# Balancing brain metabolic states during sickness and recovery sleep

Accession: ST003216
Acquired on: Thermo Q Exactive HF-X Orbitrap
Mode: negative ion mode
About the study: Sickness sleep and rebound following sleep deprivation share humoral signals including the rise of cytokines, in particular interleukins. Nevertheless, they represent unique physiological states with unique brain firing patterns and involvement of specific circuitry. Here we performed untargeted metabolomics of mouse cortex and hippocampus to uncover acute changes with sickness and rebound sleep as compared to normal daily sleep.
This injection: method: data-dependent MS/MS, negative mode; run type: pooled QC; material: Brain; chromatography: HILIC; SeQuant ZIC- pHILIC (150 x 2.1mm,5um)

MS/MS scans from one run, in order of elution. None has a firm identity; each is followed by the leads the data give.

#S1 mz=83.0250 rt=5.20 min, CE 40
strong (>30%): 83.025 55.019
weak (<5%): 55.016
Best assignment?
The ion is C3H3N2O-. This scan alone may not settle the call.

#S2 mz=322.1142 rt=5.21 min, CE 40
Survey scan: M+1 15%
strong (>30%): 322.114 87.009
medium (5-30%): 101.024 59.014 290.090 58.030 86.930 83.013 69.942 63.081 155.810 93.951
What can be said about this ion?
C12H20NO9-; most likely C12H21NO9 as [M-H]-. No structure assigned. Likely class: Organooxygen compounds. (p = 0.78).
Ranked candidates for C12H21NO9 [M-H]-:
  COC1(C(=O)O)CC(O)C(NC(C)=O)C(C(O)C(O)CO)O1 0.20
  COC1CC(O)(C(=O)O)OC(C(O)C(O)CO)C1NC(C)=O 0.15
  COC(=O)C1(O)CC(O)C(NC(C)=O)C(C(O)C(O)CO)O1 0.14
  COCC(O)C(O)C(O)C(NC(C)=O)C(O)CC(=O)C(=O)O 0.10
  CCC(=O)NC1C(O)CC(O)(C(=O)O)OC1C(O)C(O)CO 0.06
  other 0.35
Fragment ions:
  322.114 = C12H20NO9- precursor
  101.024 = C4H5O3-
  87.009 = C3H3O3-
  83.013 = C4H3O2-
  59.014 = C2H3O2-
  58.030 = C2H4NO-

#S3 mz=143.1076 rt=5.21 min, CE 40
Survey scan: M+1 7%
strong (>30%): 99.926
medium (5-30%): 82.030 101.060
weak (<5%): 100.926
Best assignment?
C8H15O2-; most likely C8H16O2 as [M-H]-. No structure assigned. Much of the strong signal is not assigned to this ion.
